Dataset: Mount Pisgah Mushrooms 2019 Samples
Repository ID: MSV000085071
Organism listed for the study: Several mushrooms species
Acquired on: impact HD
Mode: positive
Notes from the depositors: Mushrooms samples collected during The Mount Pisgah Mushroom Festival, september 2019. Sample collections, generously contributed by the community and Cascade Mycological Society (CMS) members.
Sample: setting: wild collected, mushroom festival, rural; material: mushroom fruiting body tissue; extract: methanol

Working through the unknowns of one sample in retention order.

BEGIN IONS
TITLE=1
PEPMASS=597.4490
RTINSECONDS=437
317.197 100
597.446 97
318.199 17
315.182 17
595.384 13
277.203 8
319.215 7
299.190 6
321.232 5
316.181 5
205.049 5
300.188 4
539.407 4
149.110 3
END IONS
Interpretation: Ranked ion formulas (unconfirmed): C33H61N2O7+ (score 0.24, explains 77%). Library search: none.

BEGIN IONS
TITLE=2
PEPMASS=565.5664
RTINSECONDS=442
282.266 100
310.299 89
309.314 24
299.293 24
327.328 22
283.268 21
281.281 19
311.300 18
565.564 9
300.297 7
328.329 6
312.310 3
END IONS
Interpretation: Ranked ion formulas (unconfirmed): C36H73N2O2+ (score 0.19, explains 48%). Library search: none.

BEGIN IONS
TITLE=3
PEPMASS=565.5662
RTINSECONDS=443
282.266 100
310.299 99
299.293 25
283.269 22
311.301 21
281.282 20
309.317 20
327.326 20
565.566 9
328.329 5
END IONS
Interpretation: Ranked ion formulas (unconfirmed): C36H73N2O2+ (score 0.32, explains 54%). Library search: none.

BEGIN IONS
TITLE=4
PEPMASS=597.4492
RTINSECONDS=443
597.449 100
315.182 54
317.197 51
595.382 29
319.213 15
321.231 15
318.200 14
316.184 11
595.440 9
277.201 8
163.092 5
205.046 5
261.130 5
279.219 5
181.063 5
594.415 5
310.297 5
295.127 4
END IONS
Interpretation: No formula scored well. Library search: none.

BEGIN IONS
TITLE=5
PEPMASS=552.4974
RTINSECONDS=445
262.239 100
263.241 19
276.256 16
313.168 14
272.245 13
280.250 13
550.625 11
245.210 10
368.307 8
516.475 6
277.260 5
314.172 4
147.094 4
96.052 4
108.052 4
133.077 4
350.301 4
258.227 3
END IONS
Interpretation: Ranked ion formulas (unconfirmed): C34H66NO4+ (score 0.22, explains 22%). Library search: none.

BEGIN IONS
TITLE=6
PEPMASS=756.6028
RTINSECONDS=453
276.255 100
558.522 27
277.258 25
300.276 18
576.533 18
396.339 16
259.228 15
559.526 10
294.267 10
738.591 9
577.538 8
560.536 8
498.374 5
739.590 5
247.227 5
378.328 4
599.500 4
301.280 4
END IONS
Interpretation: Best ion formula, uncertain: C43H82NO9+. A better scan would help confirm this.

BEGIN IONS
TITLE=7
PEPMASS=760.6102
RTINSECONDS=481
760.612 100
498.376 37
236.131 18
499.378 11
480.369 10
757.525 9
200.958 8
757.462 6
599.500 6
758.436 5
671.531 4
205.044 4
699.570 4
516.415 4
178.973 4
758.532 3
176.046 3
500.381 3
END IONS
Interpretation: Best ion formula, uncertain: C46H82NO7+.

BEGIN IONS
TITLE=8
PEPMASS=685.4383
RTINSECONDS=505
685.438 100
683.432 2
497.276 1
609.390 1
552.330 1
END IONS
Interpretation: Best ion formula, uncertain: C42H63NaO4P+. This ion alone may not settle the call.

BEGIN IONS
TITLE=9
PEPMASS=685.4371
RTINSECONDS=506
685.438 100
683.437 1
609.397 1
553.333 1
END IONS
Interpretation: Best ion formula, uncertain: C42H63NaO4P+. This ion alone may not settle the call.

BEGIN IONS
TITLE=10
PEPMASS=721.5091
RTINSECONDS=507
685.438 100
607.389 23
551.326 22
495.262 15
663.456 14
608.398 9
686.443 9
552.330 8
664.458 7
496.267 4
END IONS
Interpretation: Best ion formula, uncertain: C44H70N2O4P+. This ion alone may not settle the call. Much of the strong signal is not assigned to this ion.

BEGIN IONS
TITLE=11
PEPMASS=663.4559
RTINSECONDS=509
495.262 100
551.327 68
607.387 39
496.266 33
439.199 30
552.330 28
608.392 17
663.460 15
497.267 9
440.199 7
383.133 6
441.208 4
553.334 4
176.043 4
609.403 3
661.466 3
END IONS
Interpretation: Best ion formula, uncertain: C42H64O4P+. This ion alone may not settle the call.

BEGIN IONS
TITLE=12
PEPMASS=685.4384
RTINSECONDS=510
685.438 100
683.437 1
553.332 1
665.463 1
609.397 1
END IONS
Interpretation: Best ion formula, uncertain: C42H63NaO4P+. This ion alone may not settle the call.

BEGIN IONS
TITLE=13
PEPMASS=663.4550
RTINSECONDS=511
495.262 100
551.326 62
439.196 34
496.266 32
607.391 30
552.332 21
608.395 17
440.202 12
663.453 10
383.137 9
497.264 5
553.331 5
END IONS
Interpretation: Best ion formula, uncertain: C42H64O4P+. This ion alone may not settle the call.

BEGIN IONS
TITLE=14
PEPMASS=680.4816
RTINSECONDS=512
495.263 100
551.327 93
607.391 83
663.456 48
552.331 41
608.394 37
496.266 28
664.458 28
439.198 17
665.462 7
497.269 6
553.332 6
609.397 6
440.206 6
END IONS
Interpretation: Best ion formula, uncertain: C42H67NO4P+. Likely class: Organic phosphoric acids and derivatives.
Assigned peaks: 551.327 C34H48O4P+ (C8H19N lost); 607.391 C38H56O4P+ (C4H11N lost); 663.456 C42H64O4P+ (NH3 lost); 664.458 C42H65O4P+•

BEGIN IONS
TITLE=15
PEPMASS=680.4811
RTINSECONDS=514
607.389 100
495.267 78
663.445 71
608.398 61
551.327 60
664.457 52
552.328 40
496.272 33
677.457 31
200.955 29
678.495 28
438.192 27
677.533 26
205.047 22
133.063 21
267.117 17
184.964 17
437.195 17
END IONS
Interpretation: [M+NH4]+ of C42H63O4P, probably Tris(2,4-di-tert-butylphenyl)phosphate, CC(C)(C)c1ccc(OP(=O)(Oc2ccc(C(C)(C)C)cc2C(C)(C)C)Oc2ccc(C(C)(C)C)cc2C(C)(C)C)c(C(C)(C)C)c1.

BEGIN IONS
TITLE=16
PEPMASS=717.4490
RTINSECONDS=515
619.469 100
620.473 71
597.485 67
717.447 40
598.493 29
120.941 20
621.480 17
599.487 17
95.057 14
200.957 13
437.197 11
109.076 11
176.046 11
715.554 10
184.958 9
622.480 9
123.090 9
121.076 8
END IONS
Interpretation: Probably PA 36:5, C39H67O8P, as [M+Na]+.
Assigned peaks: 200.957 C4H3NaO6P+; 597.485 C37H66NaO4+ (C2HO4P lost); 598.493 C37H67NaO4+•; 619.469 C39H64NaO4+ (H3PO4 lost); 717.447 C39H67NaO8P+ precursor

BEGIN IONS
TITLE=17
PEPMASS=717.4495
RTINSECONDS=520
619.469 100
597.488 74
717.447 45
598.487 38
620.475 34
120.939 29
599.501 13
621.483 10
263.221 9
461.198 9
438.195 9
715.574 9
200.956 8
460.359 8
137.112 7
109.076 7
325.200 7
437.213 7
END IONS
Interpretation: Probably PA 36:5, C39H67O8P, as [M+Na]+.
Assigned peaks: 200.956 C4H3NaO6P+; 263.221 C14H31O4+; 597.488 C37H66NaO4+ (C2HO4P lost); 619.469 C39H64NaO4+ (H3PO4 lost); 620.475 C39H65NaO4+•; 621.483 C39H66NaO4+ (HO4P lost); 717.447 C39H67NaO8P+ precursor

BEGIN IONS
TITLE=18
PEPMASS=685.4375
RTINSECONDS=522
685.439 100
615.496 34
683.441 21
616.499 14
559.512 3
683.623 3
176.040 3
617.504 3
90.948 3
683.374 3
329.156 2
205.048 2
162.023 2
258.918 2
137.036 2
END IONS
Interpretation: Best ion formula, uncertain: C42H63NaO4P+. This ion alone may not settle the call.

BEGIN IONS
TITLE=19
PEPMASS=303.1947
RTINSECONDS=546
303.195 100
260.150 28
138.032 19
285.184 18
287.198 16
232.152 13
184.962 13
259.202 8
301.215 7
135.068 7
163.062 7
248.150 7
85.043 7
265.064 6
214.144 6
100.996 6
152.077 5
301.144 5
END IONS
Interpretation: Precursor loses H2O to 285.184. No formula scored well. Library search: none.

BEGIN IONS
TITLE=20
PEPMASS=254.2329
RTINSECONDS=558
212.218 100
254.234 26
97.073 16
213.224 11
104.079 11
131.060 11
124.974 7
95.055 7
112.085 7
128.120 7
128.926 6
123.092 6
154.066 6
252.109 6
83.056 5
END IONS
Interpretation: Fragments with one fitting formula: 123.092 C7H11N2+. No formula scored well. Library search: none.

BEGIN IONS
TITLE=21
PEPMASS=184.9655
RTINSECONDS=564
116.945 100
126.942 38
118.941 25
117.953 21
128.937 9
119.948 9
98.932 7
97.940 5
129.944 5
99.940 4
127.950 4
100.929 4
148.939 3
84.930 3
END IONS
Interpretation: Reads as inorganic or metal-containing ion.
